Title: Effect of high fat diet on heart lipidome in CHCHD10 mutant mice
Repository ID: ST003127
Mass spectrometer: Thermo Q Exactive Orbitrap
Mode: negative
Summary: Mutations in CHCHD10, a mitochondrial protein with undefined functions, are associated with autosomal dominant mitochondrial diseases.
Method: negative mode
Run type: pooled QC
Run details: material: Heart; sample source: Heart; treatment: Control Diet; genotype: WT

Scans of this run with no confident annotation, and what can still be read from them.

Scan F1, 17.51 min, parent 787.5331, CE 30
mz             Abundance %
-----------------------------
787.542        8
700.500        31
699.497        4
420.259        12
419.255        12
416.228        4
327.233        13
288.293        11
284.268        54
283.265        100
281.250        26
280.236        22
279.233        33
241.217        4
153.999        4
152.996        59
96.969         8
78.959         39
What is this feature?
[M-H]- of PS 36:2, C42H78NO10P. The selected precursor is its M+1 isotope peak.

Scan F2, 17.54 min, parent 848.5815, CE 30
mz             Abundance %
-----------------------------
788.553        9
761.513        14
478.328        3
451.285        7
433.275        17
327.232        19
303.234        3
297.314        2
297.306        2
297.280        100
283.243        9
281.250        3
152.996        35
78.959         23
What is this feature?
Tentative composition C48H83NO9P-. This ion alone may not settle the call. The spectrum may be mixed.
Peak formulas, by exact mass: m/z 761.513 C44H74O8P- | m/z 451.285 C29H39O4- | m/z 433.275 C29H37O3- | m/z 327.232 C22H31O2- | m/z 297.280 C19H37O2- | m/z 283.243 C21H31- | m/z 152.996 C3H6O5P- | m/z 78.959 O3P-

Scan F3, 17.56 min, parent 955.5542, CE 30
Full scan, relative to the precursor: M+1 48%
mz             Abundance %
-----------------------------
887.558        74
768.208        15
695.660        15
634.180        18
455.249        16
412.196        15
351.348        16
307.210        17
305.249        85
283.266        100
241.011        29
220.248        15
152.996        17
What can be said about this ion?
Tentative composition C48H85NaO15P-. This ion alone may not settle the call.

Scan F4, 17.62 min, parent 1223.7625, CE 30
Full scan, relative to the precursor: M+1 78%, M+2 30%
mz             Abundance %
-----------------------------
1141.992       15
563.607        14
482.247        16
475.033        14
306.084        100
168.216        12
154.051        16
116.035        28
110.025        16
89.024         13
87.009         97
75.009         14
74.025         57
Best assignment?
No confident formula. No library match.

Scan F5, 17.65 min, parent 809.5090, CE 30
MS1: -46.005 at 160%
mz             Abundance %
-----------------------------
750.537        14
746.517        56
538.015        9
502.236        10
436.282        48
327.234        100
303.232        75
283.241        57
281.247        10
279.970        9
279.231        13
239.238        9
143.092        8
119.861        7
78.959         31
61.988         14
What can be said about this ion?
Tentative composition C42H79ClO10P-. This ion alone may not settle the call.

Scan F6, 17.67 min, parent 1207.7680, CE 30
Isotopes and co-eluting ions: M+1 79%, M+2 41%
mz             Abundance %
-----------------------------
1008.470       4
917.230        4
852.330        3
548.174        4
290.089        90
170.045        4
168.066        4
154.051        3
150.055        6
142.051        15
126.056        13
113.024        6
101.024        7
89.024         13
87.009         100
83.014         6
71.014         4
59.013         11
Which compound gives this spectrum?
C61H111N2O21-; most likely C61H112N2O21 as [M-H]-. No structure assigned.
Structure candidates for C61H112N2O21 [M-H]-, most likely first: GM3 d20:0/18:1, CCCCCCC=CCCCCCCCCCC(=O)NC(COC1OC(CO)C(OC2OC(CO)C(O)C(OC3(C(=O)O)CC(O)C(NC(C)=O)C(C(O)C(O)CO)O3)C2O)C(O)C1O)C(O)CCCCCCCCCCCCCCCCC: 0.17 | GM3 d18:1/20:0, CCCCCCCCCCCCCC=CC(O)C(COC1OC(CO)C(OC2OC(CO)C(O)C(OC3(C(=O)O)CC(O)C(NC(C)=O)C(C(O)C(O)CO)O3)C2O)C(O)C1O)NC(=O)CCCCCCCCCCCCCCCCCCC: 0.09 | none of these: 0.74
Peak formulas, by exact mass: m/z 290.089 C11H16NO8- | m/z 170.045 C7H8NO4- | m/z 150.055 C8H8NO2- | m/z 142.051 C6H8NO3- | m/z 126.056 C6H8NO2- | m/z 113.024 C5H5O3- | m/z 101.024 C4H5O3- | m/z 89.024 C3H5O3- | m/z 87.009 C3H3O3- | m/z 83.014 C4H3O2- | m/z 59.013 C2H3O2-

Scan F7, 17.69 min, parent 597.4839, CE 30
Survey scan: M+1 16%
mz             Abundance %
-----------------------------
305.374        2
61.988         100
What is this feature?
Ranked ion formulas (unconfirmed): C34H65N2O6- (65% of fragment height). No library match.

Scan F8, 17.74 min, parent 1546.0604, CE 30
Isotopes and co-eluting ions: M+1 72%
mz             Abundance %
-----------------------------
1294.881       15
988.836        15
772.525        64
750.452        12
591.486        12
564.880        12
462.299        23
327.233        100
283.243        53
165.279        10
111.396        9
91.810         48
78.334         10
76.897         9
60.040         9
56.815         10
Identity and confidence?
Composition C90H151N2O14P2-; not identified further. This ion alone may not settle the call. Some main peaks are unassigned, so the spectrum may be mixed.

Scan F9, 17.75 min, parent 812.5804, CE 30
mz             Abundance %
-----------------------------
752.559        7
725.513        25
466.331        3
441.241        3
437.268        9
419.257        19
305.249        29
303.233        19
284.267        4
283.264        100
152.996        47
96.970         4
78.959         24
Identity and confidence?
Tentative composition C45H83NO9P-. The spectrum may be mixed.
Peak formulas, by exact mass: m/z 752.559 C43H79NO7P- | m/z 725.513 C41H74O8P- | m/z 437.268 C21H42O7P- | m/z 419.257 C21H40O6P- | m/z 305.249 C20H33O2- | m/z 303.233 C20H31O2- | m/z 283.264 C18H35O2- | m/z 152.996 C3H6O5P- | m/z 78.959 O3P-

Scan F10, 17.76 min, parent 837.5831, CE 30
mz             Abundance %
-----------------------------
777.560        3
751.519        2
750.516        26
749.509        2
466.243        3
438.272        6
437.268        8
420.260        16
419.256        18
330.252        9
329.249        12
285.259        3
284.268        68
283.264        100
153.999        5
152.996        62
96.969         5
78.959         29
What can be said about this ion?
Likely the lipid PC O-38:6 (C46H82NO7P, [M+HCOO]-). The selected precursor is its M+1 isotope peak. The spectrum may be mixed.

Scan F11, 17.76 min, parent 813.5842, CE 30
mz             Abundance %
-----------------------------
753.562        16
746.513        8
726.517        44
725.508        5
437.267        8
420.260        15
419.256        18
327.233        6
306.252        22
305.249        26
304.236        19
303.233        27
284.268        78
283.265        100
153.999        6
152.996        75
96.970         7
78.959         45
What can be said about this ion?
Likely the lipid PC O-36:4 (C44H82NO7P, [M+HCOO]-). The selected precursor is its M+1 isotope peak. The spectrum may be mixed.

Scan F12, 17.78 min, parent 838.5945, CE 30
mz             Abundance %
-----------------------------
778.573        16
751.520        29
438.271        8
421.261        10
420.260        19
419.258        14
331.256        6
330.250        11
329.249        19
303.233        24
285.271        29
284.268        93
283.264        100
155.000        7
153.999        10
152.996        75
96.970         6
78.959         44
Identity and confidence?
C47H85NO9P-; most likely C46H84NO7P as [M+HCOO]-. No structure assigned. Likely class: Glycerophospholipids. This scan alone may not settle the call. The spectrum may be mixed.
Peak formulas, by exact mass: m/z 778.573 C45H81NO7P- | m/z 329.249 C22H33O2- | m/z 303.233 C20H31O2- | m/z 283.264 C18H35O2- | m/z 152.996 C3H6O5P- | m/z 96.970 H2O4P- | m/z 78.959 O3P-

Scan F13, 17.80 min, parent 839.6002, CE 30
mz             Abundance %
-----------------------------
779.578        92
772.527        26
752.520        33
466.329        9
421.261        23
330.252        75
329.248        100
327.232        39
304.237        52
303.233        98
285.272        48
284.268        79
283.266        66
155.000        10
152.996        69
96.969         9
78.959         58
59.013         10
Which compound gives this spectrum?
Likely the lipid PC O-38:5 (C46H84NO7P, [M+HCOO]-). The selected precursor is its M+1 isotope peak.

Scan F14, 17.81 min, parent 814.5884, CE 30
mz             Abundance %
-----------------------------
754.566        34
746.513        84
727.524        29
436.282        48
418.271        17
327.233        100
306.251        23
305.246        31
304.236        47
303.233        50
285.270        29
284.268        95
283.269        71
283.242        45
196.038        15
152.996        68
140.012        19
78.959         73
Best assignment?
Likely the lipid PC O-36:4 (C44H82NO7P, [M+HCOO]-). The selected precursor is its M+2 isotope peak. The spectrum may be mixed.

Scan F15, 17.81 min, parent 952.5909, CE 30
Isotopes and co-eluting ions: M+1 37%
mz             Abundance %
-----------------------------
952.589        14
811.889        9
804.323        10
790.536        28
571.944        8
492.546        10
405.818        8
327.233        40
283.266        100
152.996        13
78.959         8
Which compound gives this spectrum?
Composition C49H86F3NO11P-; not identified further. This ion alone may not settle the call.

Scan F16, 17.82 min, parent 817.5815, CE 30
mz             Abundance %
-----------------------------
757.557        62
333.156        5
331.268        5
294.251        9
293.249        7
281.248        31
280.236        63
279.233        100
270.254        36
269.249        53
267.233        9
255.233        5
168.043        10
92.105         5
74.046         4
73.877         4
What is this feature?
Tentative composition C44H83NO10P-.

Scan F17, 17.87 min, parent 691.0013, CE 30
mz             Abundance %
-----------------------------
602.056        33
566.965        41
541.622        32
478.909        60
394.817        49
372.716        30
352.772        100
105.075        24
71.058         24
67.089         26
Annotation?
Reads as inorganic or metal-containing ion.

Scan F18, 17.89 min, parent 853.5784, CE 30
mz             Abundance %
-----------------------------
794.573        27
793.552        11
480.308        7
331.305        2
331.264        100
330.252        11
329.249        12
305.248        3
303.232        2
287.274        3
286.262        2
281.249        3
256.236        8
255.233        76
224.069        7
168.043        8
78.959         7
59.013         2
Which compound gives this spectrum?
A weak lead: PC 38:5, C46H82NO8P, [M+HCOO]-. The selected precursor is its M+1 isotope peak.

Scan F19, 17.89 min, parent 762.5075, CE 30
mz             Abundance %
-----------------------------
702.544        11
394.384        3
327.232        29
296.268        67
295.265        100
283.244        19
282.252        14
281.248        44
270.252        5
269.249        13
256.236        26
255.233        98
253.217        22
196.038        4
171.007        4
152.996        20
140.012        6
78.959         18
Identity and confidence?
C43H73NO8P-; most likely C43H74NO8P as [M-H]-. No structure assigned. The spectrum may be mixed.
Peak formulas, by exact mass: m/z 327.232 C22H31O2- | m/z 295.265 C19H35O2- | m/z 283.244 C21H31- | m/z 281.248 C18H33O2- | m/z 269.249 C17H33O2- | m/z 255.233 C16H31O2- | m/z 253.217 C16H29O2- | m/z 196.038 C5H11NO5P- | m/z 171.007 C3H8O6P- | m/z 152.996 C3H6O5P- | m/z 140.012 C2H7NO4P- | m/z 78.959 O3P-

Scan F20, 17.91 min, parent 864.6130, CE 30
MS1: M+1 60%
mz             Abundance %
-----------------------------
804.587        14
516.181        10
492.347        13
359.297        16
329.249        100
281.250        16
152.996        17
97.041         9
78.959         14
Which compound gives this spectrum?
C49H87NO9P-; most likely C48H86NO7P as [M+HCOO]-. No structure assigned.
Peak formulas, by exact mass: m/z 492.347 C25H51NO6P- | m/z 329.249 C22H33O2- | m/z 152.996 C3H6O5P- | m/z 78.959 O3P-

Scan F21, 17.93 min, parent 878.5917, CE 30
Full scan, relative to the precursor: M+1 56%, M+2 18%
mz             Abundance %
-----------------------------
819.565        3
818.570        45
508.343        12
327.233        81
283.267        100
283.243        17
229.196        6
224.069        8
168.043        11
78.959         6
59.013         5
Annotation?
Composition C49H85NO10P-; not identified further. Likely class: Glycerophospholipids.
Peak formulas, by exact mass: m/z 818.570 C47H81NO8P- | m/z 508.343 C32H46NO4- | m/z 327.233 C22H31O2- | m/z 283.243 C21H31- | m/z 229.196 C17H25- | m/z 224.069 C7H15NO5P- | m/z 168.043 C4H11NO4P- | m/z 78.959 O3P- | m/z 59.013 C2H3O2-

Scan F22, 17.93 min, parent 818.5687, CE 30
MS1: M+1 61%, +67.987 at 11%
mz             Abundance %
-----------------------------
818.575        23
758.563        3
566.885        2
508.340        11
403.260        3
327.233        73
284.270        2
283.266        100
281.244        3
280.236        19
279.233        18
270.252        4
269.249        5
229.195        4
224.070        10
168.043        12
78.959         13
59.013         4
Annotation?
Composition C47H81NO8P-; not identified further.
Peak formulas, by exact mass: m/z 818.575 C47H81NO8P- (precursor) | m/z 508.340 C25H51NO7P- | m/z 327.233 C22H31O2- | m/z 279.233 C18H31O2- | m/z 269.249 C17H33O2- | m/z 224.070 C7H15NO5P- | m/z 168.043 C4H11NO4P- | m/z 78.959 O3P- | m/z 59.013 C2H3O2-

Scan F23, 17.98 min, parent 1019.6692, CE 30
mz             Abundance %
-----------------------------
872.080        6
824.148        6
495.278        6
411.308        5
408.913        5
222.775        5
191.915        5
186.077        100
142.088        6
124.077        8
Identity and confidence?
No confident formula. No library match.

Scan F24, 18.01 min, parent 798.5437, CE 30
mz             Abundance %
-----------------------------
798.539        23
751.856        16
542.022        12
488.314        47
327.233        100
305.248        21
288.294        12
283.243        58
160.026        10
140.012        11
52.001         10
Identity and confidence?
A weak lead: PE O-42:9, C47H78NO7P, [M-H]-.
Peak formulas, by exact mass: m/z 798.539 C47H77NO7P- (precursor) | m/z 488.314 C25H47NO6P- | m/z 327.233 C22H31O2- | m/z 305.248 C20H33O2- | m/z 283.243 C21H31- | m/z 140.012 C2H7NO4P-

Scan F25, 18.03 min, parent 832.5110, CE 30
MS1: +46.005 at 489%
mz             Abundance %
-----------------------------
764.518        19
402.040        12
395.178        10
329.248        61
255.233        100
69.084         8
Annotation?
Likely the lipid PE 38:5 (C43H76NO8P, [M-H+HCOONa]-). This ion alone may not settle the call.
Peak formulas, by exact mass: m/z 329.248 C22H33O2- | m/z 255.233 C16H31O2-
